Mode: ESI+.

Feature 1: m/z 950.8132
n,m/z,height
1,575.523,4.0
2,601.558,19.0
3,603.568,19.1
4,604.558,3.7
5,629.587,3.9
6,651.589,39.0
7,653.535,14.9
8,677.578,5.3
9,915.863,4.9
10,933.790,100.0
C61H108NO6+; most likely C61H104O6 as [M+NH4]+. No structure assigned. A better scan would help confirm this. Confidence 0.93. Retention 1656 s.
Fragment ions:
  m/z 933.790 C61H105O6+ (loss of NH3)
  m/z 653.535 C42H71NO4+•
  m/z 651.589 C41H79O5+
  m/z 603.568 C40H75O3+
  m/z 601.558 C43H71N+•

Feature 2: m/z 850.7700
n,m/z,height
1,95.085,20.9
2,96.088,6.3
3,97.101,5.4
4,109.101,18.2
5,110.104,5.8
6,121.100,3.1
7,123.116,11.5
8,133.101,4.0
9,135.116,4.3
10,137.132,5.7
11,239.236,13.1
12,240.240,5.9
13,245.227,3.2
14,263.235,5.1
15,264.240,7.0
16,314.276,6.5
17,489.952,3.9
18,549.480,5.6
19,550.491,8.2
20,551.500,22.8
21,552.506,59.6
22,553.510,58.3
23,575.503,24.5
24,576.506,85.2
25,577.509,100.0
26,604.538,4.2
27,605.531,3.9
By mass alone: 137.132 C10H17+, 123.116 C9H15+, 109.101 C8H13+, 97.101 C7H13+, 95.085 C7H11+. Retention 1673 s.

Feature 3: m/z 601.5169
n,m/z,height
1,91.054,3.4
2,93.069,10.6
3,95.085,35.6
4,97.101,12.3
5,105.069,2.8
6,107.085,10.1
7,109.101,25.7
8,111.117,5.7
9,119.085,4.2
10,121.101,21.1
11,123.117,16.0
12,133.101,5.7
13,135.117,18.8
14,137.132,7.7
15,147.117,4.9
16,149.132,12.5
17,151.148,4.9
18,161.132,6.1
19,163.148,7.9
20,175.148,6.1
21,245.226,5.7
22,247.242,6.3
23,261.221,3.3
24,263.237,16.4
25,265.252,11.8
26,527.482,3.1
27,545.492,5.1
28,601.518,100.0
Ion formula probably C39H69O4+. Confidence 0.85. Retention 1676 s.
Fragment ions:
  m/z 601.518 precursor
  m/z 545.492 C36H65O3+ (loss of C3H4O)
  m/z 527.482 C36H63O2+ (loss of C3H6O2)
  m/z 265.252 C18H33O+
  m/z 263.237 C18H31O+
  m/z 261.221 C18H29O+
  m/z 247.242 C18H31+
  m/z 245.226 C18H29+
  m/z 175.148 C13H19+
  m/z 163.148 C12H19+
  m/z 161.132 C12H17+
  m/z 151.148 C11H19+
  m/z 149.132 C11H17+
  m/z 147.117 C11H15+
  m/z 137.132 C10H17+
  m/z 135.117 C10H15+
  m/z 133.101 C10H13+
  m/z 123.117 C9H15+
  m/z 121.101 C9H13+
  m/z 119.085 C9H11+
  m/z 111.117 C8H15+
  m/z 109.101 C8H13+
  m/z 107.085 C8H11+
  m/z 105.069 C8H9+
  m/z 97.101 C7H13+
  m/z 95.085 C7H11+
  m/z 93.069 C7H9+
  m/z 91.054 C7H7+

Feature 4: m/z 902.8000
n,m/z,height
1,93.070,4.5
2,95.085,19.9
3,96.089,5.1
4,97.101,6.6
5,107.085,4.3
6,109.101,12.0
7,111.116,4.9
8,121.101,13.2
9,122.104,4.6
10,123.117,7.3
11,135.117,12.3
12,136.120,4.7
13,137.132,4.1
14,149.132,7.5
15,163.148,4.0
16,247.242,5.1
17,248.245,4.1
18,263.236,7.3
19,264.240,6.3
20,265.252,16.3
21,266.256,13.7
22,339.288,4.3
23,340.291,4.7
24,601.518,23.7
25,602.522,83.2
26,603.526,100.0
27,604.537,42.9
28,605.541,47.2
By mass alone: 149.132 C11H17+, 135.117 C10H15+, 123.117 C9H15+, 121.101 C9H13+, 109.101 C8H13+, 97.101 C7H13+, 95.085 C7H11+. Retention 1665 s.

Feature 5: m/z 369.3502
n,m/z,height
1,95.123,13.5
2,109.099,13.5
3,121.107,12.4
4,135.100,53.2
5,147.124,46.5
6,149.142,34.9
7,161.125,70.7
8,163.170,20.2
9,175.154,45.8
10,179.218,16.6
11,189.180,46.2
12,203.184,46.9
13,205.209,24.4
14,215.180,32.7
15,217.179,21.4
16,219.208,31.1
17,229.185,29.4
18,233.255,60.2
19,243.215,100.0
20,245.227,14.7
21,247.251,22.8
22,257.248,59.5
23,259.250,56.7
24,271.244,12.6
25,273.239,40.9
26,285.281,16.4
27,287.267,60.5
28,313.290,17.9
Ion formula probably C27H45+. A better scan would help confirm this. Much of the strong signal is not assigned to this ion. Retention 1684 s.

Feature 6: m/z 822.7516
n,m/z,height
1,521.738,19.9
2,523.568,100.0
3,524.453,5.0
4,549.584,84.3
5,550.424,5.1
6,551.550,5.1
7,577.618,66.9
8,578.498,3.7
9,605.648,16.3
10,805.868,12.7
Ion formula probably C51H100NO6+. A better scan would help confirm this. Confidence 0.76. Retention 1662 s.

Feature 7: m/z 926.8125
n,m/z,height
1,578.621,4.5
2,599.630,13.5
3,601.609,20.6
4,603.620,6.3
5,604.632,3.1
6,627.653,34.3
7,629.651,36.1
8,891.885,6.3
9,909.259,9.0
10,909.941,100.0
Ion formula probably C59H108NO6+. Retention 1669 s.

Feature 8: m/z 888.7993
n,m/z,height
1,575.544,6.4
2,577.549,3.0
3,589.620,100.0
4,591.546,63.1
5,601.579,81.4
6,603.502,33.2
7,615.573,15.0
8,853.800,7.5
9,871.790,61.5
Ion formula probably C56H106NO6+. Retention 1680 s.

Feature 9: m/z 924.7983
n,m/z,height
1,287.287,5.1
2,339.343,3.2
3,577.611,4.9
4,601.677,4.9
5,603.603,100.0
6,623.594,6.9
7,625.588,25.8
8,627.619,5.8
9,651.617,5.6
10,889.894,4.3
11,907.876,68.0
Composition C59H106NO6+; not identified further. A better scan would help confirm this. Retention 1661 s.

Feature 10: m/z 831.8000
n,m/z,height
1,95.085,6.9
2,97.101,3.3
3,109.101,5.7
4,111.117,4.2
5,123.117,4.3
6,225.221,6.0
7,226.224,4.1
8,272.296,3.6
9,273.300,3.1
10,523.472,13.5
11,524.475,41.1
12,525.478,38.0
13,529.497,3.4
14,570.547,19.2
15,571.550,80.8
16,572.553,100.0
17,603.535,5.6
By mass alone: 109.101 C8H13+, 95.085 C7H11+. Retention 1663 s.

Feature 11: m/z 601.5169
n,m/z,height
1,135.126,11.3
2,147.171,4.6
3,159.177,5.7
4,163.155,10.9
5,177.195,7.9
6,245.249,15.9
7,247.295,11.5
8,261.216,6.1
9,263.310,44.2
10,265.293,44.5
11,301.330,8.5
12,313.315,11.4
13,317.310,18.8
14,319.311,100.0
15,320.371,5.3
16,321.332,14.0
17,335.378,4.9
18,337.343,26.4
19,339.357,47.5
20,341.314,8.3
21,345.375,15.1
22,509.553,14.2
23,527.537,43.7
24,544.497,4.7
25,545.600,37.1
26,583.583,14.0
Ion formula probably C39H69O4+. A better scan would help confirm this. Retention 1676 s.

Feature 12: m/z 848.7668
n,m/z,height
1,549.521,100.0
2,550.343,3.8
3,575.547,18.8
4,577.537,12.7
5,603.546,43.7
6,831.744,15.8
Composition C53H102NO6+; not identified further. A better scan would help confirm this. Retention 1661 s.

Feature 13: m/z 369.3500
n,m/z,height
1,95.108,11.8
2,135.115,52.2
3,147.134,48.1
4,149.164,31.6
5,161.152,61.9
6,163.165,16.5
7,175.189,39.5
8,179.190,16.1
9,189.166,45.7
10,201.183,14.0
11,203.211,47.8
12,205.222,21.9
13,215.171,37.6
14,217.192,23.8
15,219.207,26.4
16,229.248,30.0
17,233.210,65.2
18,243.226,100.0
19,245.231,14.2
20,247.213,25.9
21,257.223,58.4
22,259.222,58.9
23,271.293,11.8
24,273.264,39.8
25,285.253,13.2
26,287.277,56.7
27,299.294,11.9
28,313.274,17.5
Ion formula probably C27H45+. A better scan would help confirm this. Much of the strong signal is not assigned to this ion. Retention 1676 s.

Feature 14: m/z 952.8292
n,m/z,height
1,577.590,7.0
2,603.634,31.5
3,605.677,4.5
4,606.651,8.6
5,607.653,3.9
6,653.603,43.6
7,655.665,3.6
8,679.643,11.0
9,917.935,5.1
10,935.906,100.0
Composition C61H110NO6+; not identified further. A better scan would help confirm this. Much of the strong signal is not assigned to this ion. Retention 1680 s.

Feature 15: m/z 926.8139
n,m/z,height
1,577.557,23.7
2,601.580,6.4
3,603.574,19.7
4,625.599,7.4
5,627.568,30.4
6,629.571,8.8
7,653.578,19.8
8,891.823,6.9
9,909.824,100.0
Ion formula probably C59H108NO6+. Much of the strong signal is not assigned to this ion. Retention 1678 s.

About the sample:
Organism: Homo sapiens
Mass spectrometer: LTQ Velos ETD
Method: LC-MS/MS lipidomics, positive mode
Material: blood plasma
Title: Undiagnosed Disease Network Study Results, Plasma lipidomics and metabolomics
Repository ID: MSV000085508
